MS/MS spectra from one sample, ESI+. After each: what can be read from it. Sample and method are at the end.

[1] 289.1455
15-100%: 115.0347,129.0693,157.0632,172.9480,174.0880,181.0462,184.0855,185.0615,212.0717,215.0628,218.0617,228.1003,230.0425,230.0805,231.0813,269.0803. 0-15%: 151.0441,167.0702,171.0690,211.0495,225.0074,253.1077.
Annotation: Low-mass fragments fit 129.0693 C10H9+. Eluted at 37 s.

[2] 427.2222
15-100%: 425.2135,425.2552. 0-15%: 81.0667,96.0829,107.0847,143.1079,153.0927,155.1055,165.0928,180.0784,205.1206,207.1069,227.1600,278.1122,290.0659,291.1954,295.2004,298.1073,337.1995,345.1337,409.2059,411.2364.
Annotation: Low-mass fragments fit 107.0847 C8H11+. Eluted at 243 s.

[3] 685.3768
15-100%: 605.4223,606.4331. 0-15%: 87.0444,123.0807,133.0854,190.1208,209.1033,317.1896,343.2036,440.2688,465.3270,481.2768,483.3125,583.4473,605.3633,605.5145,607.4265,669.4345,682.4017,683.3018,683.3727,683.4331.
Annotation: C30H62NaO13S+; most likely C30H62O13S as [M+Na]+. No structure assigned. This scan alone may not settle the call. Estimated probability 0.72. Eluted at 347 s.
Ranked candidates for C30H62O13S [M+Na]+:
- 0.34 CCCCCCCCCCCCOCCOCCOCCOCCOCCOCCOCCOCCOCCOS(=O)(=O)O
- 0.66 something else

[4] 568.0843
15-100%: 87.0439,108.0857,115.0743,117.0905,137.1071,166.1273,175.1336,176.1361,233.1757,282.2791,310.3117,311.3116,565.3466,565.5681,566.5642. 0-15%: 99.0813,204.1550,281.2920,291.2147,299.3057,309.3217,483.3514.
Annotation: Low-mass fragments fit 137.1071 C8H13N2+, 87.0439 C4H7O2+. Eluted at 531 s.

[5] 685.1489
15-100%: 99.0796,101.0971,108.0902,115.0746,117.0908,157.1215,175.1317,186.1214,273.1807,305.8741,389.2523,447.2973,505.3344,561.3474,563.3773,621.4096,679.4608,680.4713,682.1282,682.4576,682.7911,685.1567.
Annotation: Low-mass fragments fit 117.0908 C6H13O2+. Eluted at 585 s.
